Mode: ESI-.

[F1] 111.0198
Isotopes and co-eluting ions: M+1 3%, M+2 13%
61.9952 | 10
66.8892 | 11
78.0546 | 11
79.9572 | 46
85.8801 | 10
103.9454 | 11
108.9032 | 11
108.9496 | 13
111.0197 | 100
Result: Likely inorganic or metal-containing ion. Confidence 0.65. It comes off at 8.1 min. Energy setting: 35.

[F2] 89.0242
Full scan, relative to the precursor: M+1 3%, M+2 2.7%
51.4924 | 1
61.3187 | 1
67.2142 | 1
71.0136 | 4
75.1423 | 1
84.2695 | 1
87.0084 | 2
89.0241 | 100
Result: C3H5O3-; most likely C3H6O3 as [M-H]-. No structure assigned. It comes off at 8.1 min. Energy setting: 35.

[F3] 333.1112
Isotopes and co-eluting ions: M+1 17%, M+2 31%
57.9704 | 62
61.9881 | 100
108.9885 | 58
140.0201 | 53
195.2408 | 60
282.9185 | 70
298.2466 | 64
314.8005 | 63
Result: The ion is C15H22ClO6-. Another ion of the same compound would help confirm this. Some main peaks are unassigned, so the spectrum may be mixed. It comes off at 8.1 min. Energy setting: 35.

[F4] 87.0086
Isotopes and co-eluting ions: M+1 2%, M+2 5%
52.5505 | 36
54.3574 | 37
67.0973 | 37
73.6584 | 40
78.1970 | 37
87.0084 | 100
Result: The ion is C3H3O3-. Possibly formed in the source. Some main peaks are unassigned, so the spectrum may be mixed. It comes off at 8.2 min. Energy setting: 35.

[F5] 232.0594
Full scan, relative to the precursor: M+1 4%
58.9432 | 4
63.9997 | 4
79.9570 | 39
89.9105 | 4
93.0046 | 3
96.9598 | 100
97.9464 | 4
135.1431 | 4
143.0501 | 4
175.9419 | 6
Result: Likely inorganic or metal-containing ion. Confidence 0.80. It comes off at 8.2 min. Energy setting: 35.

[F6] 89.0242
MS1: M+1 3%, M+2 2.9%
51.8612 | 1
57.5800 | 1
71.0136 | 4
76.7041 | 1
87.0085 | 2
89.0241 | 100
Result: C3H5O3-; most likely C3H6O3 as [M-H]-. No structure assigned. It comes off at 8.2 min. Energy setting: 35.

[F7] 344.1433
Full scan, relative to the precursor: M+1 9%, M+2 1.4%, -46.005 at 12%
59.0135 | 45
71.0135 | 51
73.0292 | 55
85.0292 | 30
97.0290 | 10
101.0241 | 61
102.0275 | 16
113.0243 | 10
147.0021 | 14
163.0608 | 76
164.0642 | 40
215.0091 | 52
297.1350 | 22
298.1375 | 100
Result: The ion is C16H23O8-. What was isolated is the M+1 isotope of that ion. Confidence 0.98. It comes off at 8.2 min. Energy setting: 35.

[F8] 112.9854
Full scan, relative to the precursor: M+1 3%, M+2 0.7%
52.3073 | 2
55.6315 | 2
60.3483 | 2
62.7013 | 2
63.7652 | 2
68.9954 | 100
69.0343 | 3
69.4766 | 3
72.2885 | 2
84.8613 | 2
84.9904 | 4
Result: [M-H]- of C2HF3O2, probably Trifluoroacetic acid, O=C(O)C(F)(F)F. Likely class: Carboxylic acids and derivatives. Confidence 0.81. It comes off at 8.2 min. Energy setting: 35.
Assigned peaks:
  m/z 84.9904 CF3O- loss of CO
  m/z 68.9954 CF3- loss of CO2
Chance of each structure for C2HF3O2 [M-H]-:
  Trifluoroacetic acid, O=C(O)C(F)(F)F, p=0.81
  something else, p=0.19

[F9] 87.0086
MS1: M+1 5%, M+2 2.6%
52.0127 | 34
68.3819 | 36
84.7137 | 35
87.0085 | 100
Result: The ion is C3H3O3-. Possibly formed in the source. Some main peaks are unassigned, so the spectrum may be mixed. It comes off at 8.2 min. Energy setting: 35.

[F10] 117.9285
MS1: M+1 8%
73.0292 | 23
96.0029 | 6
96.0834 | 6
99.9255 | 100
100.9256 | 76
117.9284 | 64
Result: Likely inorganic or metal-containing ion. Confidence 0.80. It comes off at 8.2 min. Energy setting: 35.

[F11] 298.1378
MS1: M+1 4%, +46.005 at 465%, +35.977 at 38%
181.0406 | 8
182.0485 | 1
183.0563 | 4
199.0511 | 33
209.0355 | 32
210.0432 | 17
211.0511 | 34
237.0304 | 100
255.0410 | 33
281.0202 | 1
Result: The ion is C15H21O6-. What was isolated is the M+1 isotope of that ion. It comes off at 8.2 min. Energy setting: 35.

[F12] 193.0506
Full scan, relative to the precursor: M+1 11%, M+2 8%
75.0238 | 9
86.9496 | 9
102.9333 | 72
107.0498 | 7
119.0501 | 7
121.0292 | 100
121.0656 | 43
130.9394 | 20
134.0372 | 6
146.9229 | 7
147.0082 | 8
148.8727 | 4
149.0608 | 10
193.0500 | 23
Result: Tentative composition C10H9O4-. Confidence 0.52. It comes off at 8.3 min. Energy setting: 35.
Assigned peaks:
  m/z 193.0500 precursor
  m/z 149.0608 C9H9O2- loss of CO2
  m/z 121.0656 C8H9O- loss of C2O3
  m/z 121.0292 C7H5O2- loss of C3H4O2
  m/z 119.0501 C8H7O- loss of C2H2O3
  m/z 107.0498 C7H7O- loss of C3H2O3
Chance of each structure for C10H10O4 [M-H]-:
  Monoethyl phthalate, CCOC(=O)c1ccccc1C(=O)O, p=0.16
  something else, p=0.84

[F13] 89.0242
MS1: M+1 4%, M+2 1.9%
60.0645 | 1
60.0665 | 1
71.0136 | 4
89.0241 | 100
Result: Tentative composition C3H5O3-. Confidence 0.54. It comes off at 8.3 min. Energy setting: 35.
Assigned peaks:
  m/z 89.0241 precursor
  m/z 71.0136 C3H3O2- loss of H2O
Chance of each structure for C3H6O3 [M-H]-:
  Dihydroxyacetone, O=C(CO)CO, p=0.28
  something else, p=0.72

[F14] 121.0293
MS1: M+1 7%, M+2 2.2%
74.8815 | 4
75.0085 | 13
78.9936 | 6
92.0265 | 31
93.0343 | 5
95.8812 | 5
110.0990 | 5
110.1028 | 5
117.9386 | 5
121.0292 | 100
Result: The ion is C7H5O2-. A better scan would help confirm this. It comes off at 8.3 min. Energy setting: 35.

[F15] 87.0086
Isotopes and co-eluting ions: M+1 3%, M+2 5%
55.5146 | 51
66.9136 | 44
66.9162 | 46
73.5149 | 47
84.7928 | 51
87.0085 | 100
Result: The ion is C3H3O3-. Possibly formed in the source. Some main peaks are unassigned, so the spectrum may be mixed. It comes off at 8.3 min. Energy setting: 35.

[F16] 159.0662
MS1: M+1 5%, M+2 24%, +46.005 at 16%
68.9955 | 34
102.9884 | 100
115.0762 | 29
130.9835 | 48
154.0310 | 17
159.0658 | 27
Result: Tentative composition C7H11O4-. Some main peaks are unassigned, so the spectrum may be mixed. It comes off at 8.4 min. Energy setting: 35.

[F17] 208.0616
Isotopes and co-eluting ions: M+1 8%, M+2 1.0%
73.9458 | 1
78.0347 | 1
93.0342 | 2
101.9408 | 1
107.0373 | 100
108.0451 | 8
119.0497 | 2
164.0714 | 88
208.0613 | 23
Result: Tentatively 2-hydroxy-5-(propanoylamino)benzoic acid, CCC(=O)Nc1ccc(O)c(C(=O)O)c1 (C10H11NO4, [M-H]-). Likely class: Benzene and substituted derivatives. Confidence 0.67. It comes off at 8.4 min. Energy setting: 35.
Assigned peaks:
  m/z 208.0613 precursor
  m/z 164.0714 C9H10NO2- loss of CO2
  m/z 108.0451 C6H6NO-
  m/z 107.0373 C6H5NO-•
Chance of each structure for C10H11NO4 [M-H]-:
  2-hydroxy-5-(propanoylamino)benzoic acid, CCC(=O)Nc1ccc(O)c(C(=O)O)c1, p=0.67
  something else, p=0.33

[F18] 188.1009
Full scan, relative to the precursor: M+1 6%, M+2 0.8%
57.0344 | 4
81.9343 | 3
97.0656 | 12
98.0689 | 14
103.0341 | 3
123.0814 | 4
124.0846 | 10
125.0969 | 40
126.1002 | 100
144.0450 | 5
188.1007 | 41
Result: The ion is C9H15O4-. What was isolated is the M+1 isotope of that ion. It comes off at 8.4 min. Energy setting: 35.

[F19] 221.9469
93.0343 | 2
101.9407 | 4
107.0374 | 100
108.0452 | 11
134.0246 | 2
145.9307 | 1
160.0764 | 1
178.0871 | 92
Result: Likely inorganic or metal-containing ion. A better scan would help confirm this. Confidence 0.78. The spectrum may be mixed. It comes off at 8.4 min. Energy setting: 35.

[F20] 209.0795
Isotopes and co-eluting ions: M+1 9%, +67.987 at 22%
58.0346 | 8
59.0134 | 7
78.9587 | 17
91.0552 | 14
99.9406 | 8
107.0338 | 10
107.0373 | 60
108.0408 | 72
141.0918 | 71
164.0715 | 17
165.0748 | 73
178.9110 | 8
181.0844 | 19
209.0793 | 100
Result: The ion is C9H14NaO4-. Another ion of the same compound would help confirm this. It comes off at 8.4 min. Energy setting: 35.

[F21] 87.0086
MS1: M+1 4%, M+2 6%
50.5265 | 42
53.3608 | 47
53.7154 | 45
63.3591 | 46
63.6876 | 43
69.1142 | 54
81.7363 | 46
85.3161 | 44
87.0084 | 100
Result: The ion is C3H3O3-. Possibly formed in the source. Some main peaks are unassigned, so the spectrum may be mixed. It comes off at 8.4 min. Energy setting: 35.

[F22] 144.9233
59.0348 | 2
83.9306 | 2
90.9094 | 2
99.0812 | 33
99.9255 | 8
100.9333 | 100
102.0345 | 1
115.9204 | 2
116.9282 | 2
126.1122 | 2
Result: Likely inorganic or metal-containing ion. Confidence 0.80. The spectrum may be mixed. It comes off at 8.4 min. Energy setting: 35.

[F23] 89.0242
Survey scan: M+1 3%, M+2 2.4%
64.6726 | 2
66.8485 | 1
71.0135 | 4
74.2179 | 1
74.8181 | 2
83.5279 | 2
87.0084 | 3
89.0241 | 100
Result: C3H5O3-; most likely C3H6O3 as [M-H]-. No structure assigned. It comes off at 8.4 min. Energy setting: 35.

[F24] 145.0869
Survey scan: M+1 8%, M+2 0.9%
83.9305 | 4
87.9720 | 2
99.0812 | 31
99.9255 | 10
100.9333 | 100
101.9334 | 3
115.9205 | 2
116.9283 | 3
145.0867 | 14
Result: Losses from the precursor: CH2O2 to 99.0812. It comes off at 8.5 min. Energy setting: 35.

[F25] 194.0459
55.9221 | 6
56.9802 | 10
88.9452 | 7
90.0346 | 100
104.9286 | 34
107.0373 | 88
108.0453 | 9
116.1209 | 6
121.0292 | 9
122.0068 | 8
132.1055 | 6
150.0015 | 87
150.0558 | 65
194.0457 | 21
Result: [M-H]- of C9H9NO4; a weak lead is N-Acetyl Mesalazine, CC(=O)Nc1ccc(O)c(C(=O)O)c1 or something close to it. A better scan would help confirm this. Confidence 0.51. The spectrum may be mixed. It comes off at 8.5 min. Energy setting: 35.
Assigned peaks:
  m/z 194.0457 precursor
  m/z 150.0558 C8H8NO2- loss of CO2
  m/z 121.0292 C7H5O2- loss of C2H3NO2
  m/z 108.0453 C6H6NO- loss of C3H2O3
  m/z 107.0373 C6H5NO-•
  m/z 90.0346 C6H4N-
Chance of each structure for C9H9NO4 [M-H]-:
  N-Acetyl Mesalazine, CC(=O)Nc1ccc(O)c(C(=O)O)c1, p=0.30
  4-acetamidosalicylic acid, CC(=O)Nc1ccc(C(=O)O)c(O)c1, p=0.04
  3-[2-(hydroxyamino)phenyl]-3-oxopropanoic acid, O=C(O)CC(=O)c1ccccc1NO, p=0.03
  something else, p=0.63

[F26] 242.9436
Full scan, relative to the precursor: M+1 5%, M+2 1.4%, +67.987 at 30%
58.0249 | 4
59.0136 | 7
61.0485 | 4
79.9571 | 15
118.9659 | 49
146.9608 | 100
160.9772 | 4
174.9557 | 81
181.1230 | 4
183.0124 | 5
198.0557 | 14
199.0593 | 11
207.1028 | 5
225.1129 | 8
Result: Likely inorganic or metal-containing ion. A better scan would help confirm this. Confidence 0.78. It comes off at 8.5 min. Energy setting: 35.

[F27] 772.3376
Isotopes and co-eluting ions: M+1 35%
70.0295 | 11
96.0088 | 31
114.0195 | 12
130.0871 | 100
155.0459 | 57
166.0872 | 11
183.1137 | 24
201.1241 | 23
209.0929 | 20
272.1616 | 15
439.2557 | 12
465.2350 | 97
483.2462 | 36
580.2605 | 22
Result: C32H50N7O15-; most likely C32H51N7O15 as [M-H]-. No structure assigned. Confidence 0.77. It comes off at 8.5 min. Energy setting: 35.
Assigned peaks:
  m/z 465.2350 C22H33N4O7-
  m/z 439.2557 C21H35N4O6-
  m/z 209.0929 C10H13N2O3-
  m/z 201.1241 C9H17N2O3-
  m/z 183.1137 C9H15N2O2-
  m/z 166.0872 C9H12NO2-
  m/z 155.0459 C6H7N2O3-
  m/z 130.0871 C6H12NO2-
  m/z 114.0195 C4H4NO3-
  m/z 96.0088 C4H2NO2-
  m/z 70.0295 C3H4NO-

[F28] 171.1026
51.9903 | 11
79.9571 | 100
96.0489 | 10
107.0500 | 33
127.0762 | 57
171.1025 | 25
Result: Tentative composition C9H15O3-. The spectrum may be mixed. It comes off at 8.5 min. Energy setting: 35.

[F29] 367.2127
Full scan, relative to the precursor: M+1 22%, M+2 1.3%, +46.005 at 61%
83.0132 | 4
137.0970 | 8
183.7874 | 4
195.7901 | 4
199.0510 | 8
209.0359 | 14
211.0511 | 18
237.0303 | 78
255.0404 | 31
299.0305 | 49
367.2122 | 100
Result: Tentative composition C20H31O6-. Another ion of the same compound would help confirm this. Some main peaks are unassigned, so the spectrum may be mixed. It comes off at 8.5 min. Energy setting: 35.

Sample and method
Organism or sample type: Homo sapiens
Instrument: Thermo Fusion Tribrid Orbitrap
Material: colon biopsy
Clinical group: ulcerative colitis
Treatment: after FMT-AID
Sample metadata: factor: Post-FMT; chromatography: Reversed phase; ACQUITY UPLC CSH C18 (100 x 1 mm, 1.7 um); sample source: Biopsy
Project: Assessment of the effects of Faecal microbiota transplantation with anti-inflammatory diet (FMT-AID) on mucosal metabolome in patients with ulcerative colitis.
